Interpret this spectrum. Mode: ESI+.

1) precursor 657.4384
m=81.070;h=0.107 C6H9+
m=83.086;h=0.086 C6H11+
m=85.102;h=0.175 C6H13+
m=87.045;h=0.340 C4H7O2+
m=89.060;h=1.000 C4H9O2+
m=93.071;h=0.120
m=95.086;h=0.177 C7H11+
m=107.086;h=0.208 C8H11+
m=109.101;h=0.145 C8H13+
m=119.086;h=0.088 C9H11+
m=121.065;h=0.192 C8H9O+
m=121.101;h=0.114 C9H13+
m=125.098;h=0.126
m=133.086;h=0.594 C6H13O3+
m=135.117;h=0.083 C10H15+
m=137.134;h=0.112
m=147.080;h=0.082 C10H11O+
m=149.096;h=0.093 C10H13O+
m=165.091;h=0.086 C10H13O2+
m=177.112;h=0.183 C8H17O4+
m=247.205;h=0.096 C17H27O+
m=291.232;h=0.087 C19H31O2+
Interpretation: Ion formula probably C32H65O13+. A better scan would help confirm this. Estimated probability 0.58. It comes off at 317 s.
Structure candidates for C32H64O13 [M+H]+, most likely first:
  CCCCCCCCCC(=O)OCCOCCOCCOCCOCCOCCOCCOCCOCCOCCOCCO: 38%
  none of these: 62%

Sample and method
Listed for the study as a whole: Homo sapiens, environmental samples
Acquired on: Orbitrap (Q-Exactive)
Preparation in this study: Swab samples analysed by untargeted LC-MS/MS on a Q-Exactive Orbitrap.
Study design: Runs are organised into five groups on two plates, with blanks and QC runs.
Sample metadata: material: swab
